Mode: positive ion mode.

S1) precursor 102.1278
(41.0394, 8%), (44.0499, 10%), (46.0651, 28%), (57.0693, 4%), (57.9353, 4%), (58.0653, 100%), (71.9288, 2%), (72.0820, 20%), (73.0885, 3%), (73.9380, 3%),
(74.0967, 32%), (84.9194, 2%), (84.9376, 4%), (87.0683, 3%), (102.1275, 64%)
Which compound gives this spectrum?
[M+H]+ of C6H15N, probably Triethylamine, CCN(CC)CC. Class: Organonitrogen compounds.
Structure candidates for C6H15N [M+H]+, most likely first: Triethylamine, CCN(CC)CC 0.80; other 0.20
Fragment ions: 102.1275 = precursor; 74.0967 = C4H12N+ loss of C2H4; 58.0653 = C3H8N+ loss of C3H8; 57.0693 = C4H9+ loss of C2H7N; 46.0651 = C2H8N+ loss of C4H8; 44.0499 = C2H6N+ loss of C4H10; 41.0394 = C3H5+ loss of C3H11N

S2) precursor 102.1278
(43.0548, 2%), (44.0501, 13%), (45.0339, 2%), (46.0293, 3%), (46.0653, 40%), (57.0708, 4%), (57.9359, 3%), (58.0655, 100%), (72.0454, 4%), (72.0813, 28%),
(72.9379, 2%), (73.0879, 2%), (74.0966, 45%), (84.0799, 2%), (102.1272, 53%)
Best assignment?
[M+H]+ of C6H15N, probably Triethylamine, CCN(CC)CC. Class: Organonitrogen compounds.
Structure candidates for C6H15N [M+H]+, most likely first: Triethylamine, CCN(CC)CC 0.80; other 0.20
Fragment ions: 102.1272 = precursor; 74.0966 = C4H12N+ loss of C2H4; 72.0813 = C4H10N+ loss of C2H6; 58.0655 = C3H8N+ loss of C3H8; 46.0653 = C2H8N+ loss of C4H8; 44.0501 = C2H6N+ loss of C4H10

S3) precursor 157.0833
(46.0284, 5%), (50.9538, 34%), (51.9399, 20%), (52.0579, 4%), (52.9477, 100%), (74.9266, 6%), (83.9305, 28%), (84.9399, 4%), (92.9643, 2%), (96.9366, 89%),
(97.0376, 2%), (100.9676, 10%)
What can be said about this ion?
Likely inorganic or metal-containing ion.

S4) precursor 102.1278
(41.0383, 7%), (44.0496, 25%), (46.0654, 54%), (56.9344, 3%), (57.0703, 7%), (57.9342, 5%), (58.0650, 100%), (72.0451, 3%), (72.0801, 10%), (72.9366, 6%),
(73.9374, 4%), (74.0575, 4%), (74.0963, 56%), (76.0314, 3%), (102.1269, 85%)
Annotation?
[M+H]+ of C6H15N, probably Triethylamine, CCN(CC)CC. Class: Organonitrogen compounds.
Structure candidates for C6H15N [M+H]+, most likely first: Triethylamine, CCN(CC)CC 0.80; other 0.20
Fragment ions: 102.1269 = precursor; 74.0963 = C4H12N+ loss of C2H4; 72.0801 = C4H10N+ loss of C2H6; 58.0650 = C3H8N+ loss of C3H8; 57.0703 = C4H9+ loss of C2H7N; 46.0654 = C2H8N+ loss of C4H8; 44.0496 = C2H6N+ loss of C4H10; 41.0383 = C3H5+ loss of C3H11N

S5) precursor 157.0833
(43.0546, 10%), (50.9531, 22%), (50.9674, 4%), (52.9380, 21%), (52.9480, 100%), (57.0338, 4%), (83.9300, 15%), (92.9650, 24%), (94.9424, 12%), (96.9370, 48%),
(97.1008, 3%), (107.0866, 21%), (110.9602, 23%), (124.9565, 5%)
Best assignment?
Likely inorganic or metal-containing ion.

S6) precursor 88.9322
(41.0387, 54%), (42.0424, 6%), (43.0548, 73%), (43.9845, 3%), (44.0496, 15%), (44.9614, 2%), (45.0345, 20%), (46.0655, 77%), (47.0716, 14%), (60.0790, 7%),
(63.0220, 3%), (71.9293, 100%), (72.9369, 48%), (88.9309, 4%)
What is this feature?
Reads as iron adduct ion (FeHO2+).

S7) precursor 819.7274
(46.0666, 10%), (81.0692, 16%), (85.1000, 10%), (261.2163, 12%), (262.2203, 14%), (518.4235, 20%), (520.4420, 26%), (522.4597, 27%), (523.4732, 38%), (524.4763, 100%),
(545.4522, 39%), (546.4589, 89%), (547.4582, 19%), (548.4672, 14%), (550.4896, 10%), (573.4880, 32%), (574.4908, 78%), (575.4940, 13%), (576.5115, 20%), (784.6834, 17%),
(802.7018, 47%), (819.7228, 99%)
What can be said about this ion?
Precursor loses NH3 to 802.7018. By mass alone: 81.0692 C6H9+.

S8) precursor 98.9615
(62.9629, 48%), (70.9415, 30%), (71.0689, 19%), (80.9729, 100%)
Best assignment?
Likely inorganic or metal-containing ion.

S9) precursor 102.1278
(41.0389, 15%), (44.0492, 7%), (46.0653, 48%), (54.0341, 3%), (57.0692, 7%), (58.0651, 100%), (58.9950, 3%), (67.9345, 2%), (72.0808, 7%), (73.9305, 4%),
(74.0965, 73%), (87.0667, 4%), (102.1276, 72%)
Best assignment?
[M+H]+ of C6H15N, probably Triethylamine, CCN(CC)CC.
Structure candidates for C6H15N [M+H]+, most likely first: Triethylamine, CCN(CC)CC 0.80; other 0.20
Fragment ions: 102.1276 = precursor; 74.0965 = C4H12N+ loss of C2H4; 72.0808 = C4H10N+ loss of C2H6; 58.0651 = C3H8N+ loss of C3H8; 57.0692 = C4H9+ loss of C2H7N; 46.0653 = C2H8N+ loss of C4H8; 44.0492 = C2H6N+ loss of C4H10; 41.0389 = C3H5+ loss of C3H11N

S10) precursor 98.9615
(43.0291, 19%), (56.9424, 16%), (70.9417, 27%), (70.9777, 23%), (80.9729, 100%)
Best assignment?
Likely inorganic or metal-containing ion.

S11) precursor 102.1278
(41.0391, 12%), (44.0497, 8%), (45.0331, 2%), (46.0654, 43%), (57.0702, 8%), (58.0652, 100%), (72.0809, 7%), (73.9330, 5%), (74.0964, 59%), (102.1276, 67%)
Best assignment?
[M+H]+ of C6H15N, probably Triethylamine, CCN(CC)CC.
Structure candidates for C6H15N [M+H]+, most likely first: Triethylamine, CCN(CC)CC 0.80; other 0.20
Fragment ions: 102.1276 = precursor; 74.0964 = C4H12N+ loss of C2H4; 72.0809 = C4H10N+ loss of C2H6; 58.0652 = C3H8N+ loss of C3H8; 57.0702 = C4H9+ loss of C2H7N; 46.0654 = C2H8N+ loss of C4H8; 44.0497 = C2H6N+ loss of C4H10; 41.0391 = C3H5+ loss of C3H11N

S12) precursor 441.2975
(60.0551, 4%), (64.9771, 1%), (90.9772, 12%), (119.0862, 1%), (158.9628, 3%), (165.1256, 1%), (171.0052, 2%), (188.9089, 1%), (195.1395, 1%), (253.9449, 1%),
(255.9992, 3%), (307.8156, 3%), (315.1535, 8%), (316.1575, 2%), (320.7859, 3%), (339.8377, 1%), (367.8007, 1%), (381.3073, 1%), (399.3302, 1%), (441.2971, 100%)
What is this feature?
Best ion formula, uncertain: C26H42NaO4+. The call may need more than this one scan.

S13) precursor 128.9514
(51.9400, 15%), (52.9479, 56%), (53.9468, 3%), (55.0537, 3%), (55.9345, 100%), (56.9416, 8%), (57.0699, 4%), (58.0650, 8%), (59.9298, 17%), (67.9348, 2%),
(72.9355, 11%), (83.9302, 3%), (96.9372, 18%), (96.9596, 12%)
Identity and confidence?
Likely inorganic or metal-containing ion.

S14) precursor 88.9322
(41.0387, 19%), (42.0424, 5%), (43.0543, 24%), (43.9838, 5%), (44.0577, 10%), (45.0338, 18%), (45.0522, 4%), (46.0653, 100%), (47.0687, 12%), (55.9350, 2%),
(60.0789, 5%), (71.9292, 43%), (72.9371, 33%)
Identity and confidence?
Reads as iron adduct ion (FeHO2+).

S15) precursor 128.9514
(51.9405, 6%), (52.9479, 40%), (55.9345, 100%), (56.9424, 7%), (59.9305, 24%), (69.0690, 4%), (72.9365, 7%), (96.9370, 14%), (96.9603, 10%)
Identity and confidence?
Likely inorganic or metal-containing ion.

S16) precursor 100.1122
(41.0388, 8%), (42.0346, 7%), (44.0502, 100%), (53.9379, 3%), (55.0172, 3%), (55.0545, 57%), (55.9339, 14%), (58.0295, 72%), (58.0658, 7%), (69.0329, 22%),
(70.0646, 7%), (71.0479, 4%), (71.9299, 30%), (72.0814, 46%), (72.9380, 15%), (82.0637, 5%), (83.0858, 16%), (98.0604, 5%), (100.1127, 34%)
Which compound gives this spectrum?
Best ion formula, uncertain: C6H14N+. The call may need more than this one scan.
Structure candidates for C6H13N [M+H]+, most likely first: CC1CCCCN1 0.09; Cyclohexylamine, NC1CCCCC1 0.05; other 0.86
Fragment ions: 100.1127 = precursor; 83.0858 = C6H11+ loss of NH3; 72.0814 = C4H10N+ loss of C2H4; 70.0646 = C4H8N+ loss of C2H6; 58.0658 = C3H8N+ loss of C3H6; 55.0545 = C4H7+ loss of C2H7N; 44.0502 = C2H6N+ loss of C4H8; 42.0346 = C2H4N+ loss of C4H10; 41.0388 = C3H5+ loss of C3H9N

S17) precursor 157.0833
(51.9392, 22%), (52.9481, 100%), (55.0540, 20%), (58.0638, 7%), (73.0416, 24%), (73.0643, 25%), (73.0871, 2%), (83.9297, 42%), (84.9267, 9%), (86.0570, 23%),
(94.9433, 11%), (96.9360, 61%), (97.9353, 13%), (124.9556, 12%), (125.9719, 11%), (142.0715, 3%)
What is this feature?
Likely inorganic or metal-containing ion.

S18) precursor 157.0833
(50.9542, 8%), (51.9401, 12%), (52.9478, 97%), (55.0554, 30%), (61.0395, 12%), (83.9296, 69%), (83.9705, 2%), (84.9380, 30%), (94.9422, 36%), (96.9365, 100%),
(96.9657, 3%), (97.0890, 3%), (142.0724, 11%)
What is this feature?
Likely inorganic or metal-containing ion.

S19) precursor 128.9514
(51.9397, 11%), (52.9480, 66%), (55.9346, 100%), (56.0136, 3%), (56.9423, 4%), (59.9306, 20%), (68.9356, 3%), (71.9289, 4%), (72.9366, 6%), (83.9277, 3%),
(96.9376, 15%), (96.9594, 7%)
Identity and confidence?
Likely inorganic or metal-containing ion.

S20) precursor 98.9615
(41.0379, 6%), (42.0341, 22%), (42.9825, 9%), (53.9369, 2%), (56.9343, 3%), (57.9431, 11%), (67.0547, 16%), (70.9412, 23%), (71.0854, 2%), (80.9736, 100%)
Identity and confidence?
Likely inorganic or metal-containing ion.

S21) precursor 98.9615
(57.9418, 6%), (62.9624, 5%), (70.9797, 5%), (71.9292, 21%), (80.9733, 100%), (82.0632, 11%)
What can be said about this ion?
Likely inorganic or metal-containing ion.

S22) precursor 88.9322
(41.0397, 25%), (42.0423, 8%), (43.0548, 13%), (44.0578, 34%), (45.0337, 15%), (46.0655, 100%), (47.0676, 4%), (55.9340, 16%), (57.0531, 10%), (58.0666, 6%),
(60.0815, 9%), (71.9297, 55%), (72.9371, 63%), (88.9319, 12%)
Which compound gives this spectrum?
Reads as iron adduct ion (FeHO2+).

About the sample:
Species: Homo sapiens
Acquired on: 6545 Q-TOF LC/MS
Data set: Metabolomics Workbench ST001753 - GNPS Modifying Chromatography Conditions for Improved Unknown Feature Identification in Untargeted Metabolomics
